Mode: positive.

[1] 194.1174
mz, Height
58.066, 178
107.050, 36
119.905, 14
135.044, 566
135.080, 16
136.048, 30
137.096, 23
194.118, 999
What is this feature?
[M]+ of C11H16NO2; best candidate, uncertain: (4-carboxyphenyl)methyl-trimethylazanium, C[N+](C)(C)Cc1ccc(C(=O)O)cc1. RT = 8.7 min.
Chance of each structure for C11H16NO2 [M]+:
- (4-carboxyphenyl)methyl-trimethylazanium, C[N+](C)(C)Cc1ccc(C(=O)O)cc1: 0.58
- (3-carboxyphenyl)methyl-trimethylazanium, C[N+](C)(C)Cc1cccc(C(=O)O)c1: 0.06
- not listed: 0.36
Peak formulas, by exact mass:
- 58.066 C3H8N+ (C8H8O2 lost)
- 107.050 C7H7O+ (C4H9NO lost)
- 135.044 C8H7O2+ (C3H9N lost)
- 137.096 C9H13O+ (C2H3NO lost)
- 194.118 C11H16NO2+ precursor

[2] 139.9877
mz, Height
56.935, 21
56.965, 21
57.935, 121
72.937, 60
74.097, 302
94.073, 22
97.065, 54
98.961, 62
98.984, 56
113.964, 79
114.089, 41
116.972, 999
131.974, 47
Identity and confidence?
Reads as inorganic or metal-containing ion. RT = 8.8 min

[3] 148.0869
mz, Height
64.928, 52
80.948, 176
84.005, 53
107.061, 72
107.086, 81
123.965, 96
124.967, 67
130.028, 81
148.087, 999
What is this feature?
The ion is C8H10N3+. A better scan would help confirm this. RT = 8.6 min

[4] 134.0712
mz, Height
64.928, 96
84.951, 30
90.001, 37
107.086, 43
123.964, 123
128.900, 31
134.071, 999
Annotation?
The ion is C7H8N3+. A better scan would help confirm this. RT = 8.9 min

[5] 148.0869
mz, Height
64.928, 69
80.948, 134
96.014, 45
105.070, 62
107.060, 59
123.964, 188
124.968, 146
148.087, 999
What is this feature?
Tentative composition C8H10N3+. RT = 9.1 min

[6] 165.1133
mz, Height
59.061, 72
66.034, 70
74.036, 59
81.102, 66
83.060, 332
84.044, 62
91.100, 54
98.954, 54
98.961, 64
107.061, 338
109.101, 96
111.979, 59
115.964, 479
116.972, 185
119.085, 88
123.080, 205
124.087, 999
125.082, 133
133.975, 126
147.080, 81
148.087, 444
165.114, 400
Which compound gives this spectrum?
Tentative composition C8H13N4+. RT = 8.8 min.
Peak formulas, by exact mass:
- 59.061 C2H7N2+ (C6H6N2 lost)
- 66.034 C4H4N+ (C4H9N3 lost)
- 83.060 C4H7N2+ (C4H6N2 lost)
- 107.061 C6H7N2+ (C2H6N2 lost)
- 124.087 C6H10N3+ (C2H3N lost)
- 125.082 C5H9N4+ (C3H4 lost)
- 148.087 C8H10N3+ (NH3 lost)
- 165.114 C8H13N4+ precursor

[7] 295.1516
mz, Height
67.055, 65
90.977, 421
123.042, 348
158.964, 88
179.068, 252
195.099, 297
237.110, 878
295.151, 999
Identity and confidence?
Tentative composition C14H24NaO5+. RT = 8.6 min.
Peak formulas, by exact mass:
- 67.055 C5H7+
- 123.042 C5H8NaO2+ (C9H16O3 lost)
- 179.068 C8H12NaO3+ (C6H12O2 lost)
- 195.099 C9H16NaO3+ (C5H8O2 lost)
- 237.110 C11H18NaO4+ (C3H6O lost)
- 295.151 C14H24NaO5+ precursor

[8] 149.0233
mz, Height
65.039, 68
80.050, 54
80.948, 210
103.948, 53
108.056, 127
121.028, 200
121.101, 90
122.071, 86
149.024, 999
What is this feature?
The ion is C8H5O3+. A better scan would help confirm this. RT = 8.9 min

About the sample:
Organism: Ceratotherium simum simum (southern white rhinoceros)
MS platform: Q Exactive
Study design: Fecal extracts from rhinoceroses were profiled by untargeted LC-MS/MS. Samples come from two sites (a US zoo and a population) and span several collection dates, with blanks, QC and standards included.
Latitude and longitude as deposited: 32.88 N, 117.23 W
Method: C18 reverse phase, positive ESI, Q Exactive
Health: healthy
Material: feces
Sex: female
Extract: methanol-water (1:1)
Setting: zoo
Project: SD Zoo - Rhino fecal samples 2019
